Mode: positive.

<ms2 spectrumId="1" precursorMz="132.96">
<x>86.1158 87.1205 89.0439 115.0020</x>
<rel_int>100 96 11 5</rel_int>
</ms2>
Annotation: Reads as inorganic or metal-containing ion. This scan alone may not settle the call. Estimated probability 0.78. Observed at 5.2 min.

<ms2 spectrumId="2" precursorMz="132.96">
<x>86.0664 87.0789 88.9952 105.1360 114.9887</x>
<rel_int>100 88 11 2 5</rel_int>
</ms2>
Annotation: Reads as inorganic or metal-containing ion. This scan alone may not settle the call. Estimated probability 0.78. Observed at 5.2 min.

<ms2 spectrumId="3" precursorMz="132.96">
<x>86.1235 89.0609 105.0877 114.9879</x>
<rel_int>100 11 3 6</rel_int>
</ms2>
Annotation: Reads as inorganic or metal-containing ion. This scan alone may not settle the call. Estimated probability 0.78. Observed at 5.2 min.

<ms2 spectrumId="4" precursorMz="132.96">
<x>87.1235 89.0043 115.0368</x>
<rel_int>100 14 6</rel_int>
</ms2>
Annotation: Reads as inorganic or metal-containing ion. This scan alone may not settle the call. Estimated probability 0.78. Observed at 5.2 min.

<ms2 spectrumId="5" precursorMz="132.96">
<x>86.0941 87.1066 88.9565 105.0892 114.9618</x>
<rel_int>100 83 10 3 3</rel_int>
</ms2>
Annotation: Reads as inorganic or metal-containing ion. This scan alone may not settle the call. Estimated probability 0.78. Observed at 5.3 min.

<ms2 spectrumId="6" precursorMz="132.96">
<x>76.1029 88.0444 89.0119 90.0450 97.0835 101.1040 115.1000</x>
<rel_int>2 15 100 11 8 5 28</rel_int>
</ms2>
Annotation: Reads as inorganic or metal-containing ion. This scan alone may not settle the call. Estimated probability 0.78. Observed at 5.3 min.

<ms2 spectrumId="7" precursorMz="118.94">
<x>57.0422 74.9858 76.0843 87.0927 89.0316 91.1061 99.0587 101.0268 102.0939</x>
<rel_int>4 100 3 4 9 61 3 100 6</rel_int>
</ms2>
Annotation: Reads as inorganic or metal-containing ion. This scan alone may not settle the call. Estimated probability 0.78. Observed at 5.4 min.

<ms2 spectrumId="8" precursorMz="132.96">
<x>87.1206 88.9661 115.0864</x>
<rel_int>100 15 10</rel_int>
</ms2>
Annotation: Reads as inorganic or metal-containing ion. This scan alone may not settle the call. Estimated probability 0.53. Observed at 5.4 min.

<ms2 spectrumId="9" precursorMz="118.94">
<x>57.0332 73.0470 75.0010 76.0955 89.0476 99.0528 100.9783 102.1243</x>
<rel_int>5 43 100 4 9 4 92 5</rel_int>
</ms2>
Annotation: Reads as inorganic or metal-containing ion. This scan alone may not settle the call. Estimated probability 0.78. Observed at 5.4 min.

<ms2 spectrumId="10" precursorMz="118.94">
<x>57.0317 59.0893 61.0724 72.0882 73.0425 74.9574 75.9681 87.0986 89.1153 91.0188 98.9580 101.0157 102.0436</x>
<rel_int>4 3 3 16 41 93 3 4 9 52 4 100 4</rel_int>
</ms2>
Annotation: Reads as inorganic or metal-containing ion. This scan alone may not settle the call. Estimated probability 0.78. Observed at 5.4 min.

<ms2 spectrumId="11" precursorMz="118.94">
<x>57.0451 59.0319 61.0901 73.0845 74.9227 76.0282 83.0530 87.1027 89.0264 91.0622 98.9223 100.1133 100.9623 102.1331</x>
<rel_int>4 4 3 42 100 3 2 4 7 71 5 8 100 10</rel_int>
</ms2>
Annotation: Reads as inorganic or metal-containing ion. Estimated probability 0.80. Observed at 5.5 min.

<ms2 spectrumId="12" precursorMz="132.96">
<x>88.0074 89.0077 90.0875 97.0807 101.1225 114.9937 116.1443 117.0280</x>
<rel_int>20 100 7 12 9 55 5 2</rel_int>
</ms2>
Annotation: Reads as inorganic or metal-containing ion. This scan alone may not settle the call. Estimated probability 0.78. Observed at 5.5 min.

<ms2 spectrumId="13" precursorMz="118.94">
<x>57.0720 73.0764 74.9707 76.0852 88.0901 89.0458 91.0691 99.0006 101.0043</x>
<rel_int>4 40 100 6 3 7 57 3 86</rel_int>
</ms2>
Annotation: Reads as inorganic or metal-containing ion. This scan alone may not settle the call. Estimated probability 0.78. Observed at 5.5 min.

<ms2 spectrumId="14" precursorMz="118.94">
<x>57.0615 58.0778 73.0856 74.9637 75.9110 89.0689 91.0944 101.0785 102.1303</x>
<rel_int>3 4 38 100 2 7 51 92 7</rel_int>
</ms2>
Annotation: Reads as inorganic or metal-containing ion. This scan alone may not settle the call. Estimated probability 0.78. Observed at 5.5 min.

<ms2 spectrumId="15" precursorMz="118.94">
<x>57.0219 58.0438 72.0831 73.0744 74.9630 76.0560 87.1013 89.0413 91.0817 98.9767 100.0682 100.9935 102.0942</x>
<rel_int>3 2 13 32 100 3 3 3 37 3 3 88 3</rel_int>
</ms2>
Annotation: Reads as inorganic or metal-containing ion. This scan alone may not settle the call. Estimated probability 0.78. Observed at 5.5 min.

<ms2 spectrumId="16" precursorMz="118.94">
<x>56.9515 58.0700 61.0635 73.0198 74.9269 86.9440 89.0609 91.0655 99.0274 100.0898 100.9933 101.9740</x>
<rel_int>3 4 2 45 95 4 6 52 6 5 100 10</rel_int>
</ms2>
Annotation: Reads as inorganic or metal-containing ion. This scan alone may not settle the call. Estimated probability 0.78. Observed at 5.5 min.

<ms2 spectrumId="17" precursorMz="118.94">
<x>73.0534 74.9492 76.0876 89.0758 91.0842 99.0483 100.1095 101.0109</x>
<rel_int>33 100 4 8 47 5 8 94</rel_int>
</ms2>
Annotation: Reads as inorganic or metal-containing ion. This scan alone may not settle the call. Estimated probability 0.78. Observed at 5.5 min.

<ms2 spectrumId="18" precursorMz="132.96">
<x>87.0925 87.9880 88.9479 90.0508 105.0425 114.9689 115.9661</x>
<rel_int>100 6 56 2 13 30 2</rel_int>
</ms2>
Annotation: Reads as inorganic or metal-containing ion. This scan alone may not settle the call. Estimated probability 0.54. Observed at 5.5 min.

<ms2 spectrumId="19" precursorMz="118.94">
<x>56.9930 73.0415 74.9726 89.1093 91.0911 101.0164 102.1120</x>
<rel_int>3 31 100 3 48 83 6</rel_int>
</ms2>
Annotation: Reads as inorganic or metal-containing ion. This scan alone may not settle the call. Estimated probability 0.78. Observed at 5.6 min.

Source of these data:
MS platform: LTQ Orbitrap Velos (Thermo Scientific)
Preparation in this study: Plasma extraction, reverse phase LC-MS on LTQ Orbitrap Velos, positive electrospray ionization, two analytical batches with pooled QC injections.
Run details: run type: pooled QC
Project: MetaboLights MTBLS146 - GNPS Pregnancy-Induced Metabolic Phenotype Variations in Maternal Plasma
